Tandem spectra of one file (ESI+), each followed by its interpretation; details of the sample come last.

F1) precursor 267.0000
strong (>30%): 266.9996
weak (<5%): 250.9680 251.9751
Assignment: Reads as inorganic or metal-containing ion. A better scan would help confirm this. (p = 0.78). It comes off at 1425 s.

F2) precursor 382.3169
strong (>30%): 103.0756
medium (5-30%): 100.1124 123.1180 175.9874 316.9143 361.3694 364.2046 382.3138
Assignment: By mass alone: 103.0756 C5H11O2+, 100.1124 C6H14N+. Formula: undetermined. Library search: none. It comes off at 1253 s.

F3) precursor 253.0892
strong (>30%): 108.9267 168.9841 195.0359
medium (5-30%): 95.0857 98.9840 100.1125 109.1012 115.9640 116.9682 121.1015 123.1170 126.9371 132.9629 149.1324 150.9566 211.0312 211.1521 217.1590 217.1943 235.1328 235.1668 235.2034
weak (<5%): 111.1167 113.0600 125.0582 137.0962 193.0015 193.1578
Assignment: By mass alone: 121.1015 C9H13+, 109.1012 C8H13+, 95.0857 C7H11+. Formula: undetermined. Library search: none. It comes off at 1347 s.

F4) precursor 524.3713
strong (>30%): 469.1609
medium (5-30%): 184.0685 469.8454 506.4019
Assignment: The ion is C26H55NO7P+. A better scan would help confirm this. Much of the strong signal is not assigned to this ion. It comes off at 1306 s.

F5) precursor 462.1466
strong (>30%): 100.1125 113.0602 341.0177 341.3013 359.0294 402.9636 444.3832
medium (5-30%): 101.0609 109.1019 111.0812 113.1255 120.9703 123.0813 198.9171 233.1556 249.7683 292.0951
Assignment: By mass alone: 123.0813 C8H11O+, 113.0602 C6H9O2+, 100.1125 C6H14N+. Formula: undetermined. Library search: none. It comes off at 1357 s.

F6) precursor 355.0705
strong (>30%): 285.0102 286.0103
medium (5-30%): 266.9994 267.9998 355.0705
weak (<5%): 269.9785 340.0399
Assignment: Reads as siloxane background ion. A better scan would help confirm this. (p = 0.93). It comes off at 1251 s.

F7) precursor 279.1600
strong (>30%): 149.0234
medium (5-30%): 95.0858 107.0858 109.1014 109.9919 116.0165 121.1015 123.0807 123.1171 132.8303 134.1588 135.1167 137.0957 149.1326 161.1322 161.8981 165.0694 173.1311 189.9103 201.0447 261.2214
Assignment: Likely formula C16H22O4 ([M+H]+, ion C16H23O4+). Likely class: Benzene and substituted derivatives. (p = 0.81). It comes off at 1356 s.

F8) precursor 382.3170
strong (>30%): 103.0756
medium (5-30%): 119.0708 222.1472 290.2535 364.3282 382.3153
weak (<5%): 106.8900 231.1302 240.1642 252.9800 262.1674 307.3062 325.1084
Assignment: By mass alone: 119.0708 C5H11O3+, 103.0756 C5H11O2+. Formula: undetermined. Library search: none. It comes off at 1327 s.

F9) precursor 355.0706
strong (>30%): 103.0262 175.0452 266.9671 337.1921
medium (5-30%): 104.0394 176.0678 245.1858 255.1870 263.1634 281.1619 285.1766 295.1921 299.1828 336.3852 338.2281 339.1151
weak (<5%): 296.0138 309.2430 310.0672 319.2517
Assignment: Reads as siloxane background ion. A better scan would help confirm this. (p = 0.93). It comes off at 1269 s.

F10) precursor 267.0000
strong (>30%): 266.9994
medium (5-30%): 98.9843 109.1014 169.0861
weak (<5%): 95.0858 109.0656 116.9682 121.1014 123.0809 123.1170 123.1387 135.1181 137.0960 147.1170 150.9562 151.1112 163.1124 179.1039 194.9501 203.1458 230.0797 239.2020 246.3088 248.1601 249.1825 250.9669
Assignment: Formula: undetermined. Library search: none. It comes off at 1263 s.

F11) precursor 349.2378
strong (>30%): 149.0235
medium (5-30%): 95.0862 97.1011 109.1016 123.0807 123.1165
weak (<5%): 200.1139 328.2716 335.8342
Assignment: Fragments: 149.0235 C8H5O3+, 109.1016 C8H13+. Likely formula C21H32O4 ([M+H]+, ion C21H33O4+). (p = 0.82). It comes off at 1397 s.

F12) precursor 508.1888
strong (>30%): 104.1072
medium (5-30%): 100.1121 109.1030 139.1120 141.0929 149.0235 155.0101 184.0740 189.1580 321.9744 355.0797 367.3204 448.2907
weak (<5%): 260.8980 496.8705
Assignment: By mass alone: 139.1120 C9H15O+, 104.1072 C5H14NO+, 100.1121 C6H14N+. Often a marker: 104.1072 (choline); isomers are possible. Formula: undetermined. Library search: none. It comes off at 1351 s.

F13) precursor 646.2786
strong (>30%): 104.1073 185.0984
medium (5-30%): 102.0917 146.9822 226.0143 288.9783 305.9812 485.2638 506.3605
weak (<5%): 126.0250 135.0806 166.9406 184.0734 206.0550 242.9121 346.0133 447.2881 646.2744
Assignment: By mass alone: 104.1073 C5H14NO+, 102.0917 C5H12NO+. Often a marker: 104.1073 (choline); isomers are possible. Formula: undetermined. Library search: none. It comes off at 1378 s.

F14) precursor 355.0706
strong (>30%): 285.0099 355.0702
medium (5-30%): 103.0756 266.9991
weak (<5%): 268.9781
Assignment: Reads as siloxane background ion. (p = 0.95). It comes off at 1268 s.

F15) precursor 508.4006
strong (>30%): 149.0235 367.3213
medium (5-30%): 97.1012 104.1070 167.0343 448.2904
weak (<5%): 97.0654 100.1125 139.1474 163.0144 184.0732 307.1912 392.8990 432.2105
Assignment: Ion formula probably C30H54NO5+. A better scan would help confirm this. (p = 0.74). It comes off at 1410 s.

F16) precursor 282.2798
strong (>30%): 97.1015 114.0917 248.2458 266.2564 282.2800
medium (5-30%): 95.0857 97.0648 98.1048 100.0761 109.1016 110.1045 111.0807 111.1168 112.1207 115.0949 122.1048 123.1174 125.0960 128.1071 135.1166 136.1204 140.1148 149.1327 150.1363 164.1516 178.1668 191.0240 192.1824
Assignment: The ion is C18H36NO+. Much of the strong signal is not assigned to this ion. It comes off at 1401 s.

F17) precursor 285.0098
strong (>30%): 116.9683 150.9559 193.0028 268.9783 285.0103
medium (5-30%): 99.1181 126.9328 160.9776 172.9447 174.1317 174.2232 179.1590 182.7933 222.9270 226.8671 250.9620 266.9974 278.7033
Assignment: Reads as inorganic or metal-containing ion. (p = 0.80). It comes off at 1427 s.

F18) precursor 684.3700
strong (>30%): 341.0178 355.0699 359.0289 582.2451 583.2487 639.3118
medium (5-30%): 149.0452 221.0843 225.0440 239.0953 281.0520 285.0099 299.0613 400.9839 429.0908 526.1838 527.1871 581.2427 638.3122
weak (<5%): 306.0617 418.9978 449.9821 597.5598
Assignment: Reads as siloxane background ion. (p = 0.95). It comes off at 1284 s.

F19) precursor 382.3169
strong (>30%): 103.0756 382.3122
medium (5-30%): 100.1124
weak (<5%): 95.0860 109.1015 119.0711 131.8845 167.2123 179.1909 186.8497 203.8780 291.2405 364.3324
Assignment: By mass alone: 103.0756 C5H11O2+, 100.1124 C6H14N+. Formula: undetermined. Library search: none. It comes off at 1385 s.

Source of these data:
Organism: Mus musculus
Mass spectrometer: LTQ Orbitrap Velos
Preparation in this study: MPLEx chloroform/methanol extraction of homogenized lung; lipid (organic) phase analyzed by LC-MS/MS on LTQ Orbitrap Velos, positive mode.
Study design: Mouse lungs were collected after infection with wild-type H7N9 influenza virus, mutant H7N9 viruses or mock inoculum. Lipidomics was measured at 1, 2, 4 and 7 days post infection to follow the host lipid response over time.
Material: lung
Time: 2 days
Treatment: mock infection (PBS)
Method: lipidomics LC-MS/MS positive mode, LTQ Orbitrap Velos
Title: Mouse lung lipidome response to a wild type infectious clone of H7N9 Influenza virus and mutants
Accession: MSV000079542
